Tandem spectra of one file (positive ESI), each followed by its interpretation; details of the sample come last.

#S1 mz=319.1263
INTENSE (over 50%) | 319.126 [precursor]
MODERATE (10 to 50%) | 231.110 [C11H16N2NaO2+ loss of C3H4O3]
FAINT (up to 10%) | 70.065 [C4H8N+]	72.081 [C4H10N+]	84.081 [C5H10N+]	86.097 [C5H12N+]	121.101 [C9H13+]	122.027	193.086 [C11H13O3+]	211.097 [C11H15O4+]	232.094 [C11H15NNaO3+ loss of C3H5NO2]	232.114	277.116 [C12H18N2NaO4+ loss of C2H2O]	301.116 [C14H18N2NaO4+ loss of H2O]
-> Likely formula C14H20N2O5 ([M+Na]+, ion C14H20N2NaO5+). Class: Carboxylic acids and derivatives. It comes off at 137 s.

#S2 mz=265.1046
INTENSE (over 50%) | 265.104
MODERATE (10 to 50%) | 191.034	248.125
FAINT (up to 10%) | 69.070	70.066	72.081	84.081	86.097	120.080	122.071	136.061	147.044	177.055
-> Fragments with one fitting formula: 120.080 C8H10N+, 84.081 C5H10N+, 70.066 C4H8N+, 69.070 C5H9+. It comes off at 137 s.

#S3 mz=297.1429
INTENSE (over 50%) | 134.096 [C9H12N+]	139.050 [C6H7N2O2+]	192.102 [C11H14NO2+]
MODERATE (10 to 50%) | 70.065 [C4H8N+]	84.081 [C5H10N+]	197.129 [C10H17N2O2+]	209.129 [C11H17N2O2+ loss of C3H4O3]	239.139 [C12H19N2O3+ loss of C2H2O2]	251.139 [C13H19N2O3+ loss of CH2O2]	255.134 [C12H19N2O4+ loss of C2H2O]	297.142 [precursor]
FAINT (up to 10%) | 72.081 [C4H10N+]	86.097 [C5H12N+]	121.040 [C6H5N2O+]
-> Likely formula C14H20N2O5 ([M+H]+, ion C14H21N2O5+). Class: Carboxylic acids and derivatives. It comes off at 137 s.

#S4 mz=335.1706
INTENSE (over 50%) | 70.065 [C4H8N+]	112.087 [C5H10N3+]
MODERATE (10 to 50%) | 147.044 [C9H7O2+]
FAINT (up to 10%) | 71.069	86.096 [C5H12N+]	335.171 [precursor]
-> Tentative composition C16H23N4O4+. It comes off at 139 s.

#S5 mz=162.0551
INTENSE (over 50%) | 135.044 [C8H7O2+ loss of HCN]	162.055 [precursor]
MODERATE (10 to 50%) | 89.039 [C7H5+ loss of C2H3NO2]	116.966	117.033 [C8H5O+ loss of CH3NO]	139.982	145.028 [C9H5O2+ loss of NH3]
FAINT (up to 10%) | 79.054 [C6H7+ loss of C3HNO2]	80.945	84.960	107.049 [C7H7O+ loss of C2HNO]	119.085	130.046	138.986
-> Tentatively 3-(3,4-dihydroxyphenyl)prop-2-enamide, NC(=O)C=Cc1ccc(O)c(O)c1 (C9H9NO3, [M+H-H2O]+). It comes off at 140 s.
Chance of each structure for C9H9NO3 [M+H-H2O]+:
  3-(3,4-dihydroxyphenyl)prop-2-enamide, NC(=O)C=Cc1ccc(O)c(O)c1: 0.59
  not listed: 0.41

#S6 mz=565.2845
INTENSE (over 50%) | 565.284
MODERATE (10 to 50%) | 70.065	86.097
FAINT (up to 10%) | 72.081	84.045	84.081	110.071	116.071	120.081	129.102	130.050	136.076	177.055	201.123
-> Fragments with one fitting formula: 130.050 C5H8NO3+, 120.081 C8H10N+, 116.071 C5H10NO2+, 110.071 C5H8N3+, 86.097 C5H12N+, 84.081 C5H10N+, 84.045 C4H6NO+, 72.081 C4H10N+, 70.065 C4H8N+. Often a marker: 120.081 (phenylalanine immonium), 110.071 (histidine immonium), 86.097 (leucine or isoleucine immonium); isomers are possible. It comes off at 141 s.

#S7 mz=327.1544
INTENSE (over 50%) | 222.113 [C12H16NO3+]	250.107 [C13H16NO4+ loss of C2H7NO2]	292.117 [C15H18NO5+ loss of H2O + NH3]
MODERATE (10 to 50%) | 178.123 [C11H16NO+]	224.128 [C12H18NO3+]	249.123 [C13H17N2O3+ loss of C2H6O3]	251.110	264.123 [C14H18NO4+ loss of CH5NO2]	267.134 [C13H19N2O4+ loss of C2H4O2]	274.107 [C15H16NO4+ loss of 2 H2O + NH3]	293.121
FAINT (up to 10%) | 223.116	268.137	275.110
-> Tentative composition C15H23N2O6+. It comes off at 141 s.

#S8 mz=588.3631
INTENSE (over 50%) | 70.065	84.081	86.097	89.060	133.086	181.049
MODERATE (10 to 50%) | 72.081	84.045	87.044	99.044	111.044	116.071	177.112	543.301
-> Candidate ion formulas, none certain: C32H50N3O7+ (score 0.23, explains 96%). Fragments with one fitting formula: 116.071 C5H10NO2+, 89.060 C4H9O2+, 87.044 C4H7O2+, 86.097 C5H12N+, 84.081 C5H10N+, 84.045 C4H6NO+, 72.081 C4H10N+, 70.065 C4H8N+. Often a marker: 89.060 (polyethylene glycol unit), 86.097 (leucine or isoleucine immonium), 84.081 (lysine or pipecolate immonium); isomers are possible. It comes off at 141 s.

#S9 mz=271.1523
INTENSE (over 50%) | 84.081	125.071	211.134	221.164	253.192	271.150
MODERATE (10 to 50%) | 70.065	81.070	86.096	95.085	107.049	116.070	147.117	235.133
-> Tentative composition C17H20NO2+. The selected precursor is its M+1 isotope peak. It comes off at 142 s.

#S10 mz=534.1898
INTENSE (over 50%) | 204.102 [C12H14NO2+]	292.201 [C16H26N3O2+]
MODERATE (10 to 50%) | 72.081 [C4H10N+]	146.165 [C7H20N3+]	147.044 [C9H7O2+]	275.175 [C16H23N2O2+]	293.204
FAINT (up to 10%) | 129.138 [C7H17N2+]	205.105	221.128 [C12H17N2O2+]	276.178	388.154	454.233 [C25H32N3O5+ loss of SO3]
-> Likely formula C25H31N3O8S ([M+H]+, ion C25H32N3O8S+). Class: Organic sulfuric acids and derivatives. It comes off at 142 s.
Chance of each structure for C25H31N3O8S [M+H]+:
  O=C(C=Cc1ccc(O)cc1)NCCCCNCCCNC(=O)C=Cc1ccc(O)c(OS(=O)(=O)O)c1 (in silico): 0.12
  O=C(C=Cc1ccc(O)cc1)NCCCCNCCCNC(=O)C=Cc1ccc(OS(=O)(=O)O)c(O)c1 (in silico): 0.05
  not listed: 0.83

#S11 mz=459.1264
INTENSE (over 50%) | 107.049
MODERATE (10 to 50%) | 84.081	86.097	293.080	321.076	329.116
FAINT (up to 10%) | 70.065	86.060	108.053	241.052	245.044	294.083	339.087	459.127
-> Candidate ion formulas, none certain: C17H24N4O9P+ (score 0.17, explains 100%). Fragments with one fitting formula: 86.097 C5H12N+, 86.060 C4H8NO+, 84.081 C5H10N+, 70.065 C4H8N+. Often a marker: 86.097 (leucine or isoleucine immonium); isomers are possible. It comes off at 142 s.

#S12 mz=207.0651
INTENSE (over 50%) | 119.049 [C8H7O+ loss of C3H4O3]	147.044 [C9H7O2+ loss of C2H4O2]	175.039 [C10H7O3+ loss of CH4O]
MODERATE (10 to 50%) | 91.054 [C7H7+]	118.065	160.076	176.042	188.071	207.065 [precursor]
FAINT (up to 10%) | 120.052	130.065	146.060	157.040	192.042
-> Likely Sinapic acid, COc1cc(C=CC(=O)O)cc(OC)c1O or a close isomer (C11H12O5, [M+H-H2O]+). Class: Cinnamic acids and derivatives. It comes off at 142 s.
Chance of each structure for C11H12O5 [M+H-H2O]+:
  Sinapic acid, COc1cc(C=CC(=O)O)cc(OC)c1O: 0.40
  not listed: 0.60

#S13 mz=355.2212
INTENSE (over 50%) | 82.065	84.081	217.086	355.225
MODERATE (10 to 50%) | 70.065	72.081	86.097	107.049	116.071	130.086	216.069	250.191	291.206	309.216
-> Mass differences fit CH2O2 to 309.216, CH2O2 + H2O to 291.206. Fragments with one fitting formula: 116.071 C5H10NO2+, 107.049 C7H7O+, 86.097 C5H12N+, 84.081 C5H10N+, 82.065 C5H8N+, 72.081 C4H10N+, 70.065 C4H8N+. Often a marker: 86.097 (leucine or isoleucine immonium), 84.081 (lysine or pipecolate immonium), 70.065 (proline immonium); isomers are possible. It comes off at 142 s.

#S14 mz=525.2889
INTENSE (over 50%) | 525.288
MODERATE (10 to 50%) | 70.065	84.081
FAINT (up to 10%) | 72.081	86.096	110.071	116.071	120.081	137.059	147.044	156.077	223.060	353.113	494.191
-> Fragments with one fitting formula: 120.081 C8H10N+, 116.071 C5H10NO2+, 86.096 C5H12N+, 84.081 C5H10N+, 72.081 C4H10N+, 70.065 C4H8N+. Often a marker: 120.081 (phenylalanine immonium), 86.096 (leucine or isoleucine immonium), 84.081 (lysine or pipecolate immonium); isomers are possible. It comes off at 143 s.

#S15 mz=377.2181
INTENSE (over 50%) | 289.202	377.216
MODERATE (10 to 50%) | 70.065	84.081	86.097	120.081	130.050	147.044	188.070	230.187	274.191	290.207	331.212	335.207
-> Candidate ion formulas, none certain: C19H29N4O4+ (score 0.69, explains 100%). The first would be C19H28N4O4 as [M+H]+. Assuming C19H29N4O4+: peaks explained: 335.207 C17H27N4O3+, 331.212 C18H27N4O2+, 289.202 C16H25N4O+, 274.191 C16H24N3O+, 230.187 C11H24N3O2+, 188.070 C11H10NO2+, 147.044 C9H7O2+, 130.050 C5H8NO3+, 120.081 C8H10N+, 86.097 C5H12N+, 84.081 C5H10N+, 70.065 C4H8N+. Mass differences fit C2H2O to 335.207, CH2O2 to 331.212. It comes off at 144 s.

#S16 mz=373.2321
INTENSE (over 50%) | 84.081 [C5H10N+]	181.049 [C9H9O4+]	355.223 [C18H31N2O5+ loss of H2O]
MODERATE (10 to 50%) | 70.065 [C4H8N+]	72.081 [C4H10N+]	82.065 [C5H8N+]	85.029 [C4H5O2+]	86.097 [C5H12N+]	116.071 [C5H10NO2+]	120.081 [C8H10N+]	130.086 [C6H12NO2+]	309.217 [C17H29N2O3+ loss of CH2O2 + H2O]	356.228	373.231 [precursor]
-> Likely formula C18H32N2O6 ([M+H]+, ion C18H33N2O6+). Class: Carboxylic acids and derivatives. It comes off at 144 s.

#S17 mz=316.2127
INTENSE (over 50%) | 81.070 [C6H9+]	99.080 [C6H11O+]	316.212 [precursor]
MODERATE (10 to 50%) | 70.065 [C4H8N+]	72.081 [C4H10N+]	84.081 [C5H10N+]	86.097 [C5H12N+]	116.070 [C5H10NO2+]	120.081 [C8H10N+]	123.117 [C9H15+]	130.086 [C6H12NO2+]	158.117 [C8H16NO2+]	241.158	271.106
-> A weak lead: CAR 9:1;O, C16H29NO5, [M+H]+. It comes off at 144 s.

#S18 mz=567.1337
INTENSE (over 50%) | 177.055 [C10H9O3+]
MODERATE (10 to 50%) | 145.028 [C9H5O2+]	178.058	181.049 [C9H9O4+]
FAINT (up to 10%) | 117.033 [C8H5O+]	175.039 [C10H7O3+]	207.065 [C11H11O4+]
-> Tentative composition C25H27O15+. It comes off at 145 s.
Chance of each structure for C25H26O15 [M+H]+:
  COc1cc(C=CC(=O)OC(C(=O)O)C(O)C(O)C(OC(=O)c2cc(OC)c(O)c(OC)c2)C(=O)O)ccc1O (in silico): 0.13
  not listed: 0.87

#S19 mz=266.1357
INTENSE (over 50%) | 248.125 [C12H19NNaO3+ loss of H2O]
MODERATE (10 to 50%) | 111.044 [C6H7O2+]	175.075 [C11H11O2+ loss of CH10NNaO2]	193.086 [C11H13O3+ loss of CH8NNaO]	249.129	266.135 [precursor]
FAINT (up to 10%) | 95.049 [C6H7O+]	105.070 [C8H9+]	119.085 [C9H11+]	145.101 [C11H13+]	147.080 [C10H11O+]	159.080 [C11H11O+]	159.117	247.132
-> Likely formula C12H21NO4 ([M+Na]+, ion C12H21NNaO4+). It comes off at 145 s.

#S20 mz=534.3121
INTENSE (over 50%) | 89.060 [C4H9O2+]	103.039 [C4H7O3+]
MODERATE (10 to 50%) | 70.066	72.081	84.081	86.096	87.044 [C4H7O2+]	133.086 [C6H13O3+]	146.060	147.044 [C9H7O2+]	204.102 [C12H14NO2+]	220.097 [C12H14NO3+]	292.202 [C18H28O3+•]	454.236
-> Tentative composition C22H48NO13+. It comes off at 146 s.

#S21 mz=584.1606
INTENSE (over 50%) | 177.055 [C10H9O3+]
MODERATE (10 to 50%) | 145.028 [C9H5O2+]	207.065 [C11H11O4+]
FAINT (up to 10%) | 70.065	175.039 [C10H7O3+]	178.058	181.050 [C9H9O4+]
-> Tentative composition C25H30NO15+. It comes off at 146 s.
Chance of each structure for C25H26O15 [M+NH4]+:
  COc1cc(C=CC(=O)OC(C(=O)O)C(O)C(O)C(OC(=O)c2cc(OC)c(O)c(OC)c2)C(=O)O)ccc1O (in silico): 0.09
  COc1cc(C=CC(=O)OC(C(O)C(=O)O)C(O)C(OC(=O)c2cc(OC)c(O)c(OC)c2)C(=O)O)ccc1O (in silico): 0.04
  not listed: 0.87

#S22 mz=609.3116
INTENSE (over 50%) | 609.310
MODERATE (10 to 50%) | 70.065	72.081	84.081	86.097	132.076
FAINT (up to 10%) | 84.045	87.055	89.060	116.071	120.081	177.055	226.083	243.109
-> Fragments with one fitting formula: 120.081 C8H10N+, 116.071 C5H10NO2+, 89.060 C4H9O2+, 87.055 C3H7N2O+, 86.097 C5H12N+, 84.081 C5H10N+, 84.045 C4H6NO+, 72.081 C4H10N+, 70.065 C4H8N+. Often a marker: 120.081 (phenylalanine immonium), 89.060 (polyethylene glycol unit), 86.097 (leucine or isoleucine immonium); isomers are possible. It comes off at 147 s.

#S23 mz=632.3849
INTENSE (over 50%) | 70.065	72.081	86.096	89.060 [C4H9O2+]	133.085 [C6H13O3+]	181.049 [C9H9O4+]
MODERATE (10 to 50%) | 84.081	87.044 [C4H7O2+]	99.044 [C5H7O2+]	110.071	116.071	129.102	155.070 [C8H11O3+]	177.054 [C10H9O3+]
-> Tentative composition C28H58NO14+. The call may need more than this one scan. It comes off at 147 s.

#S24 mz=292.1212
INTENSE (over 50%) | 204.102 [C12H14NO2+ loss of H8O3S]
MODERATE (10 to 50%) | 72.081 [C4H10N+]	122.027 [C3H8NO2S+]	147.044 [C9H7O2+]	205.105	275.175
FAINT (up to 10%) | 99.080 [C6H11O+]	107.085 [C8H11+]	153.091 [C9H13O2+]	171.102 [C9H15O3+]	203.074 [C9H15O3S+ loss of C3H7NO2]	221.129	276.178
-> Likely formula C12H21NO5S ([M+H]+, ion C12H22NO5S+). Class: Carboxylic acids and derivatives. A better scan would help confirm this. It comes off at 148 s.

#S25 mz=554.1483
INTENSE (over 50%) | 177.055 [C10H9O3+]
MODERATE (10 to 50%) | 118.086	145.028 [C9H5O2+]	178.058
FAINT (up to 10%) | 70.065	86.097
-> Tentative composition C24H28NO14+. It comes off at 148 s.

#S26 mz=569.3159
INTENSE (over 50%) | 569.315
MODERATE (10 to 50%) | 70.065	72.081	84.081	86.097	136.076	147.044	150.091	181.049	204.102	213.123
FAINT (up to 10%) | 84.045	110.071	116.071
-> Fragments with one fitting formula: 150.091 C9H12NO+, 136.076 C8H10NO+, 116.071 C5H10NO2+, 110.071 C5H8N3+, 86.097 C5H12N+, 84.081 C5H10N+, 84.045 C4H6NO+, 72.081 C4H10N+, 70.065 C4H8N+. Often a marker: 136.076 (tyrosine immonium), 110.071 (histidine immonium), 86.097 (leucine or isoleucine immonium); isomers are possible. It comes off at 149 s.

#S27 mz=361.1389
INTENSE (over 50%) | 130.050 [C5H8NO3+]	256.097 [C15H14NO3+]	258.112 [C15H16NO3+]	284.091 [C16H14NO4+ loss of C2H7NO2]	326.102 [C18H16NO5+ loss of H2O + NH3]
MODERATE (10 to 50%) | 70.065 [C4H8N+]	84.081 [C5H10N+]	86.097 [C5H12N+]	203.048	212.107 [C14H14NO+]	283.107 [C16H15N2O3+ loss of C2H6O3]	301.118 [C16H17N2O4+ loss of C2H4O2]	308.091 [C18H14NO4+ loss of 2 H2O + NH3]	327.106
-> Tentative composition C18H21N2O6+. This ion alone may not settle the call. It comes off at 149 s.

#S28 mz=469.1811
INTENSE (over 50%) | 191.081 [C10H11N2O2+]	307.128 [C15H19N2O5+]
MODERATE (10 to 50%) | 81.034 [C5H5O+]	99.044 [C5H7O2+]	109.028 [C6H5O2+]	175.087 [C10H11N2O+]	192.085	289.118 [C15H17N2O4+]	325.139 [C15H21N2O6+]	331.128 [C17H19N2O5+]
FAINT (up to 10%) | 177.055 [C10H9O3+]	308.131	415.150 [C21H23N2O7+ loss of 3 H2O]	433.160 [C21H25N2O8+ loss of 2 H2O]
-> Tentative composition C21H29N2O10+. It comes off at 149 s.

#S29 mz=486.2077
INTENSE (over 50%) | 191.081 [C10H11N2O2+]	307.128 [C15H19N2O5+]	325.139 [C15H21N2O6+]
MODERATE (10 to 50%) | 70.065 [C4H8N+]	81.034 [C5H5O+]	86.096 [C5H12N+]	109.028 [C6H5O2+]	289.118 [C15H17N2O4+]	308.131	331.129	349.139 [C17H21N2O6+]	415.150 [C21H23N2O7+ loss of H9NO3]	433.161 [C21H25N2O8+ loss of 2 H2O + NH3]	451.171 [C21H27N2O9+ loss of H2O + NH3]
-> Likely formula C21H28N2O10 ([M+NH4]+, ion C21H32N3O10+). It comes off at 149 s.

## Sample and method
Organism or sample type: Mus musculus
Mass spectrometer: Q Exactive
Preparation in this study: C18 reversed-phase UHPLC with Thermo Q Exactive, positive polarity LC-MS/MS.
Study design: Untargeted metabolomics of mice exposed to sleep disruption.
Strain: C57BL/6N
Treatment: sleep disruption (group not specified)
Method: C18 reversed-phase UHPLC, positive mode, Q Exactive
Dataset: ONR MouseStudy
MassIVE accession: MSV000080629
